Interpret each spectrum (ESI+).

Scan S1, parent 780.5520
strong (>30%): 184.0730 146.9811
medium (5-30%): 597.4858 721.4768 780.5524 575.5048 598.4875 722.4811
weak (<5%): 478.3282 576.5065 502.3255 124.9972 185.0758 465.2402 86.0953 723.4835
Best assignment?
Ion formula probably C42H80NNaO8P+. Class: Glycerophospholipids. Confidence 0.62. Retention time: 445 s.
Peak formulas, by exact mass: 146.9811 = C2H5NaO4P+ | 575.5048 = C37H67O4+ | 721.4768 = C39H71NaO8P+ loss of C3H9N | 780.5524 = precursor

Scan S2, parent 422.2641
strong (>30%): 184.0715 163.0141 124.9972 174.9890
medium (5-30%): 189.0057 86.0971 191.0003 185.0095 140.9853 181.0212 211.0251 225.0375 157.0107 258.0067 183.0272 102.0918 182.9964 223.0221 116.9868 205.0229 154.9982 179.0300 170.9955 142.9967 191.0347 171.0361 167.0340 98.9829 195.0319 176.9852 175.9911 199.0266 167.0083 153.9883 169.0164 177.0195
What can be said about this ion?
Fragments with one fitting formula: 142.9967 C5H3O5+, 86.0971 C5H12N+. No confident formula. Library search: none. Retention time: 504 s.

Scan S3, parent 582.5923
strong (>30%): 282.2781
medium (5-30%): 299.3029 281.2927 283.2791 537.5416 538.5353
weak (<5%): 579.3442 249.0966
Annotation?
Likely N-[2-(hexadecanoylamino)ethyl]octadecanamide, CCCCCCCCCCCCCCCCCC(=O)NCCNC(=O)CCCCCCCCCCCCCCC or a close isomer (C36H72N2O2, [M+NH4]+). Confidence 0.71. Retention time: 679 s.
Peak formulas, by exact mass: 281.2927 = C18H37N2+ | 282.2781 = C18H36NO+ | 299.3029 = C18H39N2O+
Chance of each structure for C36H72N2O2 [M+NH4]+: N-[2-(hexadecanoylamino)ethyl]octadecanamide, CCCCCCCCCCCCCCCCCC(=O)NCCNC(=O)CCCCCCCCCCCCCCC, p=0.71 | none of these, p=0.29

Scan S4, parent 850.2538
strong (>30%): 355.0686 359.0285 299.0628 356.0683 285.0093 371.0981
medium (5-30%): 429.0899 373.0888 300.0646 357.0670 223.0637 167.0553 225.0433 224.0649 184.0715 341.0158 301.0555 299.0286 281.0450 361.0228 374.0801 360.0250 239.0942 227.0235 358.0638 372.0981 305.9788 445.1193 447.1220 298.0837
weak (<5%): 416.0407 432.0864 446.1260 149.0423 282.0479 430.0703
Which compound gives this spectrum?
Reads as siloxane background ion. Confidence 0.95. Retention time: 603 s.

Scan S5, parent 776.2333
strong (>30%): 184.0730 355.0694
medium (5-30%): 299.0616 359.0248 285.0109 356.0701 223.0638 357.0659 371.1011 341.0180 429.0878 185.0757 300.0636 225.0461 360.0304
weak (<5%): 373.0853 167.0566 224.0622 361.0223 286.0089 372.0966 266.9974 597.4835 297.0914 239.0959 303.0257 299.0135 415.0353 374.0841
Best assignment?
Reads as siloxane background ion. Confidence 0.95. Retention time: 581 s.

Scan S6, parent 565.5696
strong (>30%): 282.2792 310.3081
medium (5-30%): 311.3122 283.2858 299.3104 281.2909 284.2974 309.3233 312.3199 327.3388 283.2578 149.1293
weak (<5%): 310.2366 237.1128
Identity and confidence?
Likely N-[2-(hexadecanoylamino)ethyl]octadecanamide, CCCCCCCCCCCCCCCCCC(=O)NCCNC(=O)CCCCCCCCCCCCCCC or a close isomer (C36H72N2O2, [M+H]+). Class: Fatty Acyls. Confidence 0.73. Retention time: 593 s.
Peak formulas, by exact mass: 149.1293 = C6H17N2O2+ | 282.2792 = C18H36NO+ | 309.3233 = C20H41N2+ | 310.3081 = C20H40NO+ | 327.3388 = C20H43N2O+
Chance of each structure for C36H72N2O2 [M+H]+: N-[2-(hexadecanoylamino)ethyl]octadecanamide, CCCCCCCCCCCCCCCCCC(=O)NCCNC(=O)CCCCCCCCCCCCCCC, p=0.73 | none of these, p=0.27

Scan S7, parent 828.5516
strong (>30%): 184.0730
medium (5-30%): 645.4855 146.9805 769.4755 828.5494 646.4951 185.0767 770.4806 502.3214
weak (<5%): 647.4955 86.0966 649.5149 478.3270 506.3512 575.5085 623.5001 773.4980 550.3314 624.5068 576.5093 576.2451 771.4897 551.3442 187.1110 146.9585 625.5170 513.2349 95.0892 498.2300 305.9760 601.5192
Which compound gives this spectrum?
Ion formula probably C46H80NNaO8P+. Confidence 0.89. Retention time: 447 s.
Peak formulas, by exact mass: 86.0966 = C5H12N+ | 146.9805 = C2H5NaO4P+ | 502.3214 = C24H50NNaO6P+ | 769.4755 = C43H71NaO8P+ loss of C3H9N | 828.5494 = precursor

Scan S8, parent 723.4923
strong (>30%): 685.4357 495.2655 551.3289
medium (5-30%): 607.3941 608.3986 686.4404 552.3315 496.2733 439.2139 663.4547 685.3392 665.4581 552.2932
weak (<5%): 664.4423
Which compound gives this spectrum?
Composition C39H73NaO8P+; not identified further. Another ion of the same compound would help confirm this. Much of the strong signal is not assigned to this ion. Retention time: 642 s.

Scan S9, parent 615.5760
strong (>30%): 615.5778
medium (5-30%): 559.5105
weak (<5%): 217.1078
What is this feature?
Ion formula probably C38H76N2NaO2+. A better scan would help confirm this. Confidence 0.82. Retention time: 680 s.
Peak formulas, by exact mass: 559.5105 = C34H68N2NaO2+ loss of C4H8 | 615.5778 = precursor
Chance of each structure for C38H76N2O2 [M+Na]+: CCCCCCCCCCCCCC(=O)N(CCN(C(=O)CCCCCCCCCCCCC)C(C)(C)C)C(C)(C)C, p=0.14 | CCCCCCCCCCCCCCCCCC(=O)NCCNC(=O)CCCCCCCCCCCCCCCCC, p=0.03 | none of these, p=0.83

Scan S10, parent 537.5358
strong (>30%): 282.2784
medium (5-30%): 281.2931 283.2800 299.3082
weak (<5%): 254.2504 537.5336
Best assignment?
[M+H]+ of C34H68N2O2; a weak lead is N-[2-(hexadecanoylamino)ethyl]hexadecanamide, CCCCCCCCCCCCCCCC(=O)NCCNC(=O)CCCCCCCCCCCCCCC or something close to it. Class: Fatty Acyls. Confidence 0.68. Retention time: 675 s.
Peak formulas, by exact mass: 281.2931 = C18H37N2+ | 282.2784 = C18H36NO+ | 537.5336 = precursor
Chance of each structure for C34H68N2O2 [M+H]+: N-[2-(hexadecanoylamino)ethyl]hexadecanamide, CCCCCCCCCCCCCCCC(=O)NCCNC(=O)CCCCCCCCCCCCCCC, p=0.68 | none of these, p=0.32

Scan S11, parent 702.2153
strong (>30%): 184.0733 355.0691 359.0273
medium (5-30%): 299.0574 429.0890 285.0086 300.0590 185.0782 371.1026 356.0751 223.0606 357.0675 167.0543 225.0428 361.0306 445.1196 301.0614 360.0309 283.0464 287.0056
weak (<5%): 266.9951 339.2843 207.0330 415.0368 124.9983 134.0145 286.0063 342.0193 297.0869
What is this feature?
Reads as siloxane background ion. Confidence 0.95. Retention time: 558 s.

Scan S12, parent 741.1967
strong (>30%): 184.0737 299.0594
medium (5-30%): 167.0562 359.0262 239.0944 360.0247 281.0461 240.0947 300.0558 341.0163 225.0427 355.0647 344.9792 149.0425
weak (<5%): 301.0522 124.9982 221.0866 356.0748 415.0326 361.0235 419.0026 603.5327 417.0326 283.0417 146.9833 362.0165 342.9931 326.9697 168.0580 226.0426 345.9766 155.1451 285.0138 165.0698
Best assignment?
Reads as siloxane background ion. Confidence 0.95. Retention time: 581 s.

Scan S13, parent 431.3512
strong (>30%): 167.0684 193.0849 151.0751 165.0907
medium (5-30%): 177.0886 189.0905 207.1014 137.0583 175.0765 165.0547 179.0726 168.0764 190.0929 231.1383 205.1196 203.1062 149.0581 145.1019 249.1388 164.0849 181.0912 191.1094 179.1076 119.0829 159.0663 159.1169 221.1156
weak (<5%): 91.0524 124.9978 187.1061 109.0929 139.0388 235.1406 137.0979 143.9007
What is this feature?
Ion formula probably C28H47O3+. A better scan would help confirm this. Confidence 0.70. Retention time: 589 s.
Peak formulas, by exact mass: 91.0524 = C7H7+ | 137.0583 = C8H9O2+ | 139.0388 = C7H7O3+ | 145.1019 = C11H13+ | 149.0581 = C9H9O2+ | 151.0751 = C9H11O2+ | 159.1169 = C12H15+ | 165.0547 = C9H9O3+ | 165.0907 = C10H13O2+ | 167.0684 = C9H11O3+ | 177.0886 = C11H13O2+ | 179.1076 = C11H15O2+ | 189.0905 = C12H13O2+ | 193.0849 = C11H13O3+ | 203.1062 = C13H15O2+ | 205.1196 = C13H17O2+ | 207.1014 = C12H15O3+ | 221.1156 = C13H17O3+ | 231.1383 = C15H19O2+
Chance of each structure for C28H46O3 [M+H]+: CC1=C(C)C2=C(CCC(C)(CCCC(C)CCCC(C)CCCC(C)C)O2)C(=O)C1=O, p=0.07 | CC(=CCC1=C(O)C(C)=C(C)C(=O)C1=O)CCCC(C)CCCC(C)CCCC(C)C, p=0.04 | Cc1c(O)cc2c(c1C)OC(C)(CCCC(C)CCCC(C)CCCC(C)C)CC2=O, p=0.03 | none of these, p=0.86

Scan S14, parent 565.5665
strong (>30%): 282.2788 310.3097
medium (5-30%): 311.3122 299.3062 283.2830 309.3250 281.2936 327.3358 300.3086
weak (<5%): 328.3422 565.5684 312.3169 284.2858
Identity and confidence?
Likely N-[2-(hexadecanoylamino)ethyl]octadecanamide, CCCCCCCCCCCCCCCCCC(=O)NCCNC(=O)CCCCCCCCCCCCCCC or a close isomer (C36H72N2O2, [M+H]+). Class: Fatty Acyls. Confidence 0.73. Retention time: 562 s.
Peak formulas, by exact mass: 281.2936 = C18H37N2+ | 282.2788 = C18H36NO+ | 299.3062 = C18H39N2O+ | 309.3250 = C20H41N2+ | 310.3097 = C20H40NO+ | 327.3358 = C20H43N2O+ | 565.5684 = precursor
Chance of each structure for C36H72N2O2 [M+H]+: N-[2-(hexadecanoylamino)ethyl]octadecanamide, CCCCCCCCCCCCCCCCCC(=O)NCCNC(=O)CCCCCCCCCCCCCCC, p=0.73 | none of these, p=0.27

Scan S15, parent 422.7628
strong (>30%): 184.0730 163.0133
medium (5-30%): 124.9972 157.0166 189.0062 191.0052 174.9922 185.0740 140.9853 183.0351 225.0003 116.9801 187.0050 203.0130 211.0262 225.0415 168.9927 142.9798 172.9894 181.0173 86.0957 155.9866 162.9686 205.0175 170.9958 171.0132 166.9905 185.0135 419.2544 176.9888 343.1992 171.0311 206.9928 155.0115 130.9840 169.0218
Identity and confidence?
Fragments with one fitting formula: 86.0957 C5H12N+. No confident formula. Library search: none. Retention time: 518 s.

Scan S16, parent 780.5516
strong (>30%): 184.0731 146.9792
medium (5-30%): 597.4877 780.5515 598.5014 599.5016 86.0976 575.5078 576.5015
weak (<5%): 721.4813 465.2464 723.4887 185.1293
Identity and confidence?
Ion formula probably C42H80NNaO8P+. Class: Glycerophospholipids. Confidence 0.62. Retention time: 625 s.
Peak formulas, by exact mass: 86.0976 = C5H12N+ | 780.5515 = precursor

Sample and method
Species: Homo sapiens
Instrument: maXis
This injection: material: plasma
Dataset: S aureus infection biomarkers
